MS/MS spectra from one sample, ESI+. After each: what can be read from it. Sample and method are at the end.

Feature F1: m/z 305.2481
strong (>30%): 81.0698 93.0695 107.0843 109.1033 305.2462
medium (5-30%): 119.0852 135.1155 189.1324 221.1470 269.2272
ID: Ion formula C20H33O2+; adduct and structure open. Eluted at 6.7 min.

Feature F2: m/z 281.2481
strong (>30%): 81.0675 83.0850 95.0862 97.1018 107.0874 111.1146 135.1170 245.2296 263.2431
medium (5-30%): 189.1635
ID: Ion formula C18H33O2+; adduct and structure open. Eluted at 6.8 min.

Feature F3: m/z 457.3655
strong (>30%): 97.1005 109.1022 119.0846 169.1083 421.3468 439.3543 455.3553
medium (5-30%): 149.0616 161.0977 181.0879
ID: Losses from the precursor: H2O to 439.3543. Small ions: 169.1083 C7H13N4O+. Formula: undetermined. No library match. Eluted at 6.8 min.

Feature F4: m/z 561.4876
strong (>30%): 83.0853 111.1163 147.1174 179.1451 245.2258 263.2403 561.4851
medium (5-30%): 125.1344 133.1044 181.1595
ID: Ion formula C36H65O4+; adduct and structure open. A better scan would help confirm this. Eluted at 6.8 min.

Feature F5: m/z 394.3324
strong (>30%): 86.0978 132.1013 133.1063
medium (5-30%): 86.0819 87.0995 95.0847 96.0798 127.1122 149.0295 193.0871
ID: Probably FA 18:2 amide of leucine, C24H43NO3, as [M+H]+. Eluted at 6.8 min.

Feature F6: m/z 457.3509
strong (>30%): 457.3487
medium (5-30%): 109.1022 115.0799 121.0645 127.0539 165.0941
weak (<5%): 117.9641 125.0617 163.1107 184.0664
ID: Small ions: 127.0539 C10H7+. Formula: undetermined. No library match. Eluted at 6.9 min.

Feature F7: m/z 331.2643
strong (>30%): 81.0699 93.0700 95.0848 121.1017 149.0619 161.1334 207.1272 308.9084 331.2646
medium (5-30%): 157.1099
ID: Tentative composition C22H35O2+. Some main peaks are unassigned, so the spectrum may be mixed. Eluted at 6.9 min.

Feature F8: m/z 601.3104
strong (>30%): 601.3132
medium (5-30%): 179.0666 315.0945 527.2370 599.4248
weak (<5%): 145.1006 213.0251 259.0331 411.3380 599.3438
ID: Formula: undetermined. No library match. Eluted at 7.0 min.

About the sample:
Source: Homo sapiens
Acquired on: maXis
Material: stool
Extract: ethanol extraction
Clinical group: rotavirus vaccine responder
Recent antibiotic use: <6 months
Project: CMI - UVA Fecal Metabolomics 10.11.2018
